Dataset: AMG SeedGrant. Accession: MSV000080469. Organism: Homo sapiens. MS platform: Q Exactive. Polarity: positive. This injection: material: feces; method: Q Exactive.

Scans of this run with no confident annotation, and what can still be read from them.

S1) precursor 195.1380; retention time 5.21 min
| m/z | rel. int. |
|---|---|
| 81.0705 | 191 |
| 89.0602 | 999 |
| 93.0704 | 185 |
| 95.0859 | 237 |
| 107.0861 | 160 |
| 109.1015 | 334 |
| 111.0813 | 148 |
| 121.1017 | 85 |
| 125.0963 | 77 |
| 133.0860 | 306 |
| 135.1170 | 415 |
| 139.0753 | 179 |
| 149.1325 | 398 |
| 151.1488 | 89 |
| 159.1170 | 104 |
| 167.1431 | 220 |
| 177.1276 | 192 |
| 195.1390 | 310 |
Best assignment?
Small ions: 167.1431 C11H19O+, 151.1488 C11H19+, 149.1325 C11H17+, 135.1170 C10H15+, 125.0963 C8H13O+, 121.1017 C9H13+, 109.1015 C8H13+, 107.0861 C8H11+, 95.0859 C7H11+, 93.0704 C7H9+, 89.0602 C4H9O2+, 81.0705 C6H9+. Commonly read as 89.0602 (polyethylene glycol unit), though other structures fit. No formula scored well. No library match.

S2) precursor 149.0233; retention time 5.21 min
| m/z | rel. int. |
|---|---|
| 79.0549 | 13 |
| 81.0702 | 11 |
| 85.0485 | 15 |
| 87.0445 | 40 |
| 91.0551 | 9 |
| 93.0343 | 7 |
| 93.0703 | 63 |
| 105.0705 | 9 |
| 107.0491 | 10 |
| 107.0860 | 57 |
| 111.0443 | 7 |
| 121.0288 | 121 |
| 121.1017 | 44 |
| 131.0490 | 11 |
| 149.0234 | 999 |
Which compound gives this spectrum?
Small ions: 87.0445 C4H7O2+. No formula scored well. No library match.

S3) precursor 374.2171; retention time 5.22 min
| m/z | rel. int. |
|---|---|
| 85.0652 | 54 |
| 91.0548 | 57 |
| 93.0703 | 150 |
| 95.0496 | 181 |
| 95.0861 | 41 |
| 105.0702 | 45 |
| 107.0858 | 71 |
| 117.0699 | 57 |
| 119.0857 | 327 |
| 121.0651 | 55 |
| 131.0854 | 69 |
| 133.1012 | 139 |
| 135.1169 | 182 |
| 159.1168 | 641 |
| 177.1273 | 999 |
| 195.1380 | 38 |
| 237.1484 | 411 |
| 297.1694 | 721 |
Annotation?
Small ions: 159.1168 C12H15+, 135.1169 C10H15+, 131.0854 C10H11+, 121.0651 C8H9O+, 119.0857 C9H11+, 117.0699 C9H9+, 107.0858 C8H11+, 95.0496 C6H7O+, 93.0703 C7H9+, 91.0548 C7H7+, 85.0652 C5H9O+. No formula scored well. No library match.

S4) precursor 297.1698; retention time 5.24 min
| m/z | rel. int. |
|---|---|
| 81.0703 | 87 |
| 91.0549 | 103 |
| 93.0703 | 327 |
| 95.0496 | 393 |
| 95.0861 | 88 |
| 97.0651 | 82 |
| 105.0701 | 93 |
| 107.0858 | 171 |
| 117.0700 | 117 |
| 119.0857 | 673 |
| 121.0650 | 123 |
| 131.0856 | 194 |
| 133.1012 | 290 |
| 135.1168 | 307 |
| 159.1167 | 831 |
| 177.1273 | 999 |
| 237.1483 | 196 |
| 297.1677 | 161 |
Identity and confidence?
Small ions: 159.1167 C12H15+, 135.1168 C10H15+, 131.0856 C10H11+, 121.0650 C8H9O+, 119.0857 C9H11+, 117.0700 C9H9+, 107.0858 C8H11+, 105.0701 C8H9+, 97.0651 C6H9O+, 95.0861 C7H11+, 95.0496 C6H7O+, 93.0703 C7H9+, 91.0549 C7H7+, 81.0703 C6H9+. No formula scored well. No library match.

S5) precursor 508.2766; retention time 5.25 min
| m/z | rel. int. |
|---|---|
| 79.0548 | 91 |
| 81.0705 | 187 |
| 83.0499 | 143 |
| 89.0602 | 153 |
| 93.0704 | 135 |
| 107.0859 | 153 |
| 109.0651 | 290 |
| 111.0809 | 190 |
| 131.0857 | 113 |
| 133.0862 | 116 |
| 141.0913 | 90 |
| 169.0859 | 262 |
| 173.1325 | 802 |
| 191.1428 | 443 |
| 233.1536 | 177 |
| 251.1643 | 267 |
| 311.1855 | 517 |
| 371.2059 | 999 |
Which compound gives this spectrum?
Small ions: 173.1325 C13H17+, 141.0913 C8H13O2+, 131.0857 C10H11+, 111.0809 C7H11O+, 109.0651 C7H9O+, 107.0859 C8H11+, 93.0704 C7H9+, 89.0602 C4H9O2+, 83.0499 C5H7O+, 81.0705 C6H9+, 79.0548 C6H7+. Commonly read as 89.0602 (polyethylene glycol unit), though other structures fit. No formula scored well. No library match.

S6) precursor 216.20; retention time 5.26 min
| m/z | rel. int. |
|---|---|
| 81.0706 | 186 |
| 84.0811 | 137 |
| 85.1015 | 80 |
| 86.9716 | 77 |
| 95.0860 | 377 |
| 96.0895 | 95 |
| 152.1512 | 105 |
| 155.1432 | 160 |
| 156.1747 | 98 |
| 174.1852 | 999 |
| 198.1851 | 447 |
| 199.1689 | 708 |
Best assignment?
No formula scored well. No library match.

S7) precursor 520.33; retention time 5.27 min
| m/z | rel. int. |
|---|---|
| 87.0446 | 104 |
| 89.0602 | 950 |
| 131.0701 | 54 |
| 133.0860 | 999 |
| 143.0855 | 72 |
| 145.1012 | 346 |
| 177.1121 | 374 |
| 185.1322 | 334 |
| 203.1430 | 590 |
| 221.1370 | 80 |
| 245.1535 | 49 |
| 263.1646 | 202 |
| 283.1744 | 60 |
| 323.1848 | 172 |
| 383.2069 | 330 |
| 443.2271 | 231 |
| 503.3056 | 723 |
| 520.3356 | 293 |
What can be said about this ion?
Small ions: 145.1012 C11H13+, 143.0855 C11H11+, 131.0701 C6H11O3+, 89.0602 C4H9O2+, 87.0446 C4H7O2+. Commonly read as 89.0602 (polyethylene glycol unit), though other structures fit. No formula scored well. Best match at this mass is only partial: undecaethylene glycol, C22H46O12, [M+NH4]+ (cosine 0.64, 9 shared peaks).

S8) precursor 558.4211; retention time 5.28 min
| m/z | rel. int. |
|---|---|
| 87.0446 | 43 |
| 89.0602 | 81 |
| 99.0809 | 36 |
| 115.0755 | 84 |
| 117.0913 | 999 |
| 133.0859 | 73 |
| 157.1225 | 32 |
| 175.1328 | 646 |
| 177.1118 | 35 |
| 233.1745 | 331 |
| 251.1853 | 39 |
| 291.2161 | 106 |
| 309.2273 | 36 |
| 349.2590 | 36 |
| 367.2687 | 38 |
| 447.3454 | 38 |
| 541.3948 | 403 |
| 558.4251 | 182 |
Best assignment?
Small ions: 117.0913 C6H13O2+, 115.0755 C6H11O2+, 89.0602 C4H9O2+. No formula scored well. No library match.
